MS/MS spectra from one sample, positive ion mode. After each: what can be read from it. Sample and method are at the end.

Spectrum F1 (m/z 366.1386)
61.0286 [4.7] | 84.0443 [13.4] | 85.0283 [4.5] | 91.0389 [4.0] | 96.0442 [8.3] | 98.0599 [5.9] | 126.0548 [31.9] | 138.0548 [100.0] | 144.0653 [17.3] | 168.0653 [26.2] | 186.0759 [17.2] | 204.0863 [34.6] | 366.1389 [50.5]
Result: Fragments: 204.0863 C8H14NO5+, 168.0653 C8H10NO3+, 138.0548 C7H8NO2+, 126.0548 C6H8NO2+. Tentatively Gal.beta.1-4GlcNAc, CC(=O)NC1C(O)OC(CO)C(OC2OC(CO)C(O)C(O)C2O)C1O or a related isomer (C14H25NO11, [M+H-H2O]+). Class: Organooxygen compounds.
Candidates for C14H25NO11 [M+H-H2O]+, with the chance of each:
- 0.65 Gal.beta.1-4GlcNAc, CC(=O)NC1C(O)OC(CO)C(OC2OC(CO)C(O)C(O)C2O)C1O
- 0.06 Glycan Lacto-N-biose, CC(=O)NC1C(O)OC(CO)C(O)C1OC1OC(CO)C(O)C(O)C1O
- 0.29 other

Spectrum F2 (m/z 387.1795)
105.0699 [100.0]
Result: Ion formula probably C22H27O6+.

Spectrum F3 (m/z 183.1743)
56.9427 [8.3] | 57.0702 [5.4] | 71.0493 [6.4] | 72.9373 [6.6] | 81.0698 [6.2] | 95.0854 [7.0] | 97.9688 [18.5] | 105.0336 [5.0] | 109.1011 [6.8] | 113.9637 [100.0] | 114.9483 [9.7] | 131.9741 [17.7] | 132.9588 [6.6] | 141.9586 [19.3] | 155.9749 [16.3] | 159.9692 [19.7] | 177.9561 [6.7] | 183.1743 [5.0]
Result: Main product ions: 109.1011 C8H13+, 95.0854 C7H11+, 81.0698 C6H9+, 71.0493 C4H7O+. Likely formula C12H22O ([M+H]+, ion C12H23O+). Much of the strong signal is not assigned to this ion.

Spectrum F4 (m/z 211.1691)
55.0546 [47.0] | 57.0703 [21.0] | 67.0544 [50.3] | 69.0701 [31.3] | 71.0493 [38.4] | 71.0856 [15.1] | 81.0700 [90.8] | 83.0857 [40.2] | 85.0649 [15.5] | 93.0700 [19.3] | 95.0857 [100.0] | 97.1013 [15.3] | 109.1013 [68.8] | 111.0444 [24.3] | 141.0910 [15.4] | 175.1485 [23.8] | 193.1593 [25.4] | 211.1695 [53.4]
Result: Fragment formulas: 95.0857 C7H11+, 81.0700 C6H9+. Likely the lipid FA 13:1;O (C13H24O3, [M+H-H2O]+).

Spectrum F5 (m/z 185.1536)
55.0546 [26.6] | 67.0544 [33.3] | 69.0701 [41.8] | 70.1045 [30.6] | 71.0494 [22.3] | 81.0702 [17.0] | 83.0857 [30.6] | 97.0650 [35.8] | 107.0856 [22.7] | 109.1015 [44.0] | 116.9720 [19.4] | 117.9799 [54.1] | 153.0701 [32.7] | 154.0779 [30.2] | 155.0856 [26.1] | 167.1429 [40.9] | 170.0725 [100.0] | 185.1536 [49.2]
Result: Main product ions: 167.1429 C11H19O+, 109.1015 C8H13+, 69.0701 C5H9+. Likely formula C11H20O2 ([M+H]+, ion C11H21O2+).
Candidates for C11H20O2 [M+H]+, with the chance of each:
- 0.34 CCCCCCC1(C)CCC(=O)O1
- 0.66 other

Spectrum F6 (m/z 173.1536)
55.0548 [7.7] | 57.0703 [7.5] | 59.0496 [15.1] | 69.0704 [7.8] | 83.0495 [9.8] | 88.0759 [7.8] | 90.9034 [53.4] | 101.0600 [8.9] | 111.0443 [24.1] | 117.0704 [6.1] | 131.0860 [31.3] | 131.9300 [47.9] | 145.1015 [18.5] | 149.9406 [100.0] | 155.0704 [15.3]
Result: Ion formula probably C10H21O2+. This spectrum alone may not be enough to confirm it. Much of the strong signal is not assigned to this ion.

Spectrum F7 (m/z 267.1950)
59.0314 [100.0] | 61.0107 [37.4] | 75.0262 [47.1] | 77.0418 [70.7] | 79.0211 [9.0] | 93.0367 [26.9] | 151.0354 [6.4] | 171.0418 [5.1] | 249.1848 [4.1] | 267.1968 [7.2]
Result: Ion formula probably C16H27O3+. This spectrum alone may not be enough to confirm it. Much of the strong signal is not assigned to this ion.

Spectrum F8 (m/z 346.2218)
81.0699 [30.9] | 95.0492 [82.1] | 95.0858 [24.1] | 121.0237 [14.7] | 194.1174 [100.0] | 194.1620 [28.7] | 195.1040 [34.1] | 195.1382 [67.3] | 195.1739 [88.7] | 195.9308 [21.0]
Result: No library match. Tentative formulas, best first: C17H32NO6+ (56% of fragment height). Small ions: 95.0858 C7H11+, 95.0492 C6H7O+, 81.0699 C6H9+.
